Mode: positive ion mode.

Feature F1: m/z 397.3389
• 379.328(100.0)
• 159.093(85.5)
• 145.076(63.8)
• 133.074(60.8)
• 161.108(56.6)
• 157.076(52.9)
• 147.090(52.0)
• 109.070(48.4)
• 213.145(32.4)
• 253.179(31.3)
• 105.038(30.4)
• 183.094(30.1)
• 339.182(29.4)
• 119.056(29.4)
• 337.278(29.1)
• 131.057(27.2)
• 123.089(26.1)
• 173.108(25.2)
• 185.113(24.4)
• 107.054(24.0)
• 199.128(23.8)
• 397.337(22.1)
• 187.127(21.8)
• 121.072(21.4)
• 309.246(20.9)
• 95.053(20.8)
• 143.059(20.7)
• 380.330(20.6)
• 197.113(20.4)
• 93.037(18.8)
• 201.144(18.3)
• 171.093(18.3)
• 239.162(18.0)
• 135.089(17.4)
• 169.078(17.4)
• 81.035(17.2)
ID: Losses from the precursor: H2O to 379.328. Low-mass fragments fit 161.108 C10H13N2+, 157.076 C10H9N2+, 145.076 C9H9N2+. No confident formula. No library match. It comes off at 5.5 min.

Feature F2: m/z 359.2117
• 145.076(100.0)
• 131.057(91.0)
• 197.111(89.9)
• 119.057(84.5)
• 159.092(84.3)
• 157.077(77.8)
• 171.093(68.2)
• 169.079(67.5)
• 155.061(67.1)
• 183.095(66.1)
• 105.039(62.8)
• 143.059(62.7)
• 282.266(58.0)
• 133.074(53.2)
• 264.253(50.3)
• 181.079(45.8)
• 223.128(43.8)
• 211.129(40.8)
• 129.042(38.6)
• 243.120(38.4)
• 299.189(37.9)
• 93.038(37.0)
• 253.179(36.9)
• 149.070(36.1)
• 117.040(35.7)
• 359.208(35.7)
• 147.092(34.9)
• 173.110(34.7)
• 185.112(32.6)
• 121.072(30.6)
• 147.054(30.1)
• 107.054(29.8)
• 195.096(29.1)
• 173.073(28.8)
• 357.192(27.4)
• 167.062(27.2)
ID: Low-mass fragments fit 155.061 C10H7N2+, 145.076 C9H9N2+. No confident formula. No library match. It comes off at 5.5 min.

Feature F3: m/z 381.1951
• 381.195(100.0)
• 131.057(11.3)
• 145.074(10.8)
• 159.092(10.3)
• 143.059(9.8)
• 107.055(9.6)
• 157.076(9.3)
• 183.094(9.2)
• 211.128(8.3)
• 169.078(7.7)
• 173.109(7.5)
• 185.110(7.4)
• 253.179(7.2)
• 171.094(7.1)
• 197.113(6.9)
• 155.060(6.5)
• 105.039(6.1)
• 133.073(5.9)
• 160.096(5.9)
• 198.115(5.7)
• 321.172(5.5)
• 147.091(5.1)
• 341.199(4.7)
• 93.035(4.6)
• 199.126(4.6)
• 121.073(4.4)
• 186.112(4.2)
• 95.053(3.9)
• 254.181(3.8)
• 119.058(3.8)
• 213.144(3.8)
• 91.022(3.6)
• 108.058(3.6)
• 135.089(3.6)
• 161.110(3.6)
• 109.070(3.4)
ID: Losses from the precursor: C2H4O2 to 321.172. Low-mass fragments fit 157.076 C10H9N2+. No confident formula. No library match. It comes off at 5.3 min.

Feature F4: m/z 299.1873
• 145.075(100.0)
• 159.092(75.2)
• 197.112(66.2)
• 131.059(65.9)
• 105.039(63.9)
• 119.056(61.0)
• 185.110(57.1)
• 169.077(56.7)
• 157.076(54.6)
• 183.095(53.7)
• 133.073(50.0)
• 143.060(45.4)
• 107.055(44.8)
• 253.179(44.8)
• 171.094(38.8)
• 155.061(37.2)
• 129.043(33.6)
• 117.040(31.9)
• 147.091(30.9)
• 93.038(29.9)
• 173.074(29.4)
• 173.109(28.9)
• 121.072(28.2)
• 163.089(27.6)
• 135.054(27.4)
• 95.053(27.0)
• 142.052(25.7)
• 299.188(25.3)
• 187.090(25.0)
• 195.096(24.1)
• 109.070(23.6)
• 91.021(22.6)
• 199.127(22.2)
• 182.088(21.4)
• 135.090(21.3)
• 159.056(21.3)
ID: Low-mass fragments fit 157.076 C10H9N2+, 155.061 C10H7N2+. No confident formula. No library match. It comes off at 5.5 min.

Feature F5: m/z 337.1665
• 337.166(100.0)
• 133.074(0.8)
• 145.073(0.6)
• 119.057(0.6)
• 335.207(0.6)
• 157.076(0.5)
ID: Best ion formula, uncertain: C19H21N4O2+. Confidence 0.65. It comes off at 5.4 min.
Possible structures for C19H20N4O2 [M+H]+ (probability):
Cc1ccc(N2CCC(c3c[nH]c4ncccc34)CC2)c([N+](=O)[O-])c1: 28%
CC(O)c1nc2ccccc2n1Cn1c(C(C)O)nc2ccccc21: 4%
something else: 68%
Peaks:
145.073 C4H9N4O2+ (C15H12 lost)
157.076 C10H9N2+ (C9H12N2O2 lost)
337.166 C19H21N4O2+ (precursor)

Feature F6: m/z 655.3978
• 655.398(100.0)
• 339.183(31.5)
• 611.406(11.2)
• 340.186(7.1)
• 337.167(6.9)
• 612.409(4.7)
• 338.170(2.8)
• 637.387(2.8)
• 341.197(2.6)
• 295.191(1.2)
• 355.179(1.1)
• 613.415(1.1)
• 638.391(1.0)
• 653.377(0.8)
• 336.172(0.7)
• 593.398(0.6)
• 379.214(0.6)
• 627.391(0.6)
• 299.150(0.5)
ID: Likely formula C40H56O6 ([M+Na]+, ion C40H56NaO6+). It comes off at 5.5 min.

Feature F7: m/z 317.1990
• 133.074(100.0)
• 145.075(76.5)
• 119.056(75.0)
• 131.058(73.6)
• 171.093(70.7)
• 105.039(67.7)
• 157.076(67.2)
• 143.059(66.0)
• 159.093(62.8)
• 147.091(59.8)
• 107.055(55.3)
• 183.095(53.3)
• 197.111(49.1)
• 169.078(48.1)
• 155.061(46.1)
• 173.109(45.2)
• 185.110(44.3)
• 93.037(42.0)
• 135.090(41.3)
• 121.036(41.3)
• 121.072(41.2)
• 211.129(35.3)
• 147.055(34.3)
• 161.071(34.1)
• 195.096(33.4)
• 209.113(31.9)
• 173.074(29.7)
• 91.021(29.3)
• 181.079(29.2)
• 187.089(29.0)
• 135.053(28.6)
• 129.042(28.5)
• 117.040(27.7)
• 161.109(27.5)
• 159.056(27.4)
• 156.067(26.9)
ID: Low-mass fragments fit 157.076 C10H9N2+, 155.061 C10H7N2+. No confident formula. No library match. It comes off at 5.4 min.

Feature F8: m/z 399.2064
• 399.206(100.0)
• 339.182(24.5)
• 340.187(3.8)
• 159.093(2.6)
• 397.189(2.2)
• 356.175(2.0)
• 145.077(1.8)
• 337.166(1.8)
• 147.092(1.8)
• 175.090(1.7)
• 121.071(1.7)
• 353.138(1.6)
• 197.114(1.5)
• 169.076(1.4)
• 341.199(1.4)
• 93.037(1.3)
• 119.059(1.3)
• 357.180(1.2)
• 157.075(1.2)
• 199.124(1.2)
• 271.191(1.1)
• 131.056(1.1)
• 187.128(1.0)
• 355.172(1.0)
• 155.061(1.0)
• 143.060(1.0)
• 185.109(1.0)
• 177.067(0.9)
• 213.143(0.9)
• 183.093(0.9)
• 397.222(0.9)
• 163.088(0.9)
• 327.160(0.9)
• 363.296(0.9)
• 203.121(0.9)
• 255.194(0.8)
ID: Low-mass fragments fit 169.076 C11H9N2+. No confident formula. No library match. It comes off at 5.4 min.

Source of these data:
Organism: Sarcophyton glaucum
MS platform: maXis
Run details: latitude and longitude as deposited: 7.27 N, 134.53 E; extract: dichloromethane-methanol (1:1); method: C18 reverse phase, ESI positive, maXis; material: soft coral tissue, dried; genotype: clade F
Data set: Sarcophyton coral samples from Palau
Accession: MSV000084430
